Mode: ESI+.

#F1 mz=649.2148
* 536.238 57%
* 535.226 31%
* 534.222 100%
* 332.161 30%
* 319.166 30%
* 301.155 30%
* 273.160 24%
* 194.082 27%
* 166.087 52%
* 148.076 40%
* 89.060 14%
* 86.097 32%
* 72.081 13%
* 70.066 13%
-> By mass alone: 89.060 C4H9O2+, 86.097 C5H12N+, 72.081 C4H10N+, 70.066 C4H8N+. Possible markers: 86.097 (leucine or isoleucine immonium). Formula: undetermined. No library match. It comes off at 2.9 min.

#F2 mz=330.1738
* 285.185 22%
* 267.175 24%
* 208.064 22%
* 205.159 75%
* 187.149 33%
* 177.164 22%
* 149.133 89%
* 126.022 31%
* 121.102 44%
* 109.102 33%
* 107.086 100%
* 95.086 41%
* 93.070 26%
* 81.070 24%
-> Tentative formulas, best first: C16H28NO4S+ 0.76. The first would be C16H27NO4S as [M+H]+. If C16H28NO4S+: peaks explained: 208.064 C7H14NO4S+, 205.159 C14H21O+, 187.149 C14H19+, 177.164 C13H21+, 149.133 C11H17+, 126.022 C2H8NO3S+, 121.102 C9H13+, 109.102 C8H13+, 107.086 C8H11+, 95.086 C7H11+, 93.070 C7H9+, 81.070 C6H9+. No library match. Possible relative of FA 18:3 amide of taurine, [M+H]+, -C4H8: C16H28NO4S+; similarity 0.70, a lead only. It comes off at 2.9 min.

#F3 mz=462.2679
* 462.268 47% "C26H40NO4S+ (precursor)"
* 338.257 15%
* 337.253 55% "C24H33O+"
* 319.243 32% "C24H31+"
* 227.180 13% "C17H23+"
* 227.143 25% "C16H19O+"
* 213.164 19% "C16H21+"
* 209.133 28% "C16H17+"
* 208.064 26% "C7H14NO4S+"
* 199.149 20% "C15H19+"
* 159.117 21% "C12H15+"
* 126.022 100% "C2H8NO3S+"
* 107.086 13% "C8H11+"
* 81.070 13% "C6H9+"
-> Tentative composition C26H40NO4S+. (p = 0.64). It comes off at 2.9 min.

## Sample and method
Source: Mus musculus
MS platform: Q-Exactive
This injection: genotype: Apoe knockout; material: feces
Study: ApoEKO IHC mousegut
